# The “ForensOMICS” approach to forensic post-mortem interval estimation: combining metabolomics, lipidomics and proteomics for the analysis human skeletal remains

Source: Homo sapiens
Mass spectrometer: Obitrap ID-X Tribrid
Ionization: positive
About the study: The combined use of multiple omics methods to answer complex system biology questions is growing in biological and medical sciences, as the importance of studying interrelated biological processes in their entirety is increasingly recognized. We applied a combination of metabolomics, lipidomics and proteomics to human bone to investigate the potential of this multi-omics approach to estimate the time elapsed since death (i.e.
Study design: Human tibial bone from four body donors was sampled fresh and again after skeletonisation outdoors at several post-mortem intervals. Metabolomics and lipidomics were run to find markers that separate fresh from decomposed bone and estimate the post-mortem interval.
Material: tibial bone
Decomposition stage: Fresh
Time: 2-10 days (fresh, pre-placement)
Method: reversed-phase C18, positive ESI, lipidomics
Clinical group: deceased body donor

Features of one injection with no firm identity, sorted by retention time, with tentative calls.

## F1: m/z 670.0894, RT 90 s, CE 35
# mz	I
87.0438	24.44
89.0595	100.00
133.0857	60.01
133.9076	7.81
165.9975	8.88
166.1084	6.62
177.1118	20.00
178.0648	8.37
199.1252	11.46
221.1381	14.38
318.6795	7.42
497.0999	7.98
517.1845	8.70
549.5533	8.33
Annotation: Fragments with one fitting formula: 166.1084 C7H12N5+, 89.0595 C4H9O2+, 87.0438 C4H7O2+. Often a marker: 89.0595 (polyethylene glycol unit); isomers are possible. The spectrum may be mixed.

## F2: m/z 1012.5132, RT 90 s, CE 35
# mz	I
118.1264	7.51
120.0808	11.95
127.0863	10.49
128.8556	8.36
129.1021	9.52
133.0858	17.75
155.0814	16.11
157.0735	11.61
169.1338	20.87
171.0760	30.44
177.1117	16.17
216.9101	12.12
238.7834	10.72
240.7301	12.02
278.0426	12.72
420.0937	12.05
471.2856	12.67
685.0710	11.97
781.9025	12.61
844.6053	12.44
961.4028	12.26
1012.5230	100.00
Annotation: Fragments with one fitting formula: 171.0760 C7H11N2O3+, 169.1338 C9H17N2O+, 155.0814 C7H11N2O2+, 129.1021 C6H13N2O+, 127.0863 C6H11N2O+, 120.0808 C8H10N+. Often a marker: 120.0808 (phenylalanine immonium); isomers are possible.

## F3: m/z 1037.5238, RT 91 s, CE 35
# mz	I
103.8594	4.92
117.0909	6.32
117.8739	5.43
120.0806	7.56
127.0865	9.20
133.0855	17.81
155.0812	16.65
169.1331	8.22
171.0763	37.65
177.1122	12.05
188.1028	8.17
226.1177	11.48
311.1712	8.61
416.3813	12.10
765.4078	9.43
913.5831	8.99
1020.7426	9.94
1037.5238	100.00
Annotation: Fragments with one fitting formula: 171.0763 C7H11N2O3+, 169.1331 C9H17N2O+, 155.0812 C7H11N2O2+, 127.0865 C6H11N2O+, 120.0806 C8H10N+, 117.0909 C6H13O2+. Often a marker: 120.0806 (phenylalanine immonium); isomers are possible. The spectrum may be mixed.
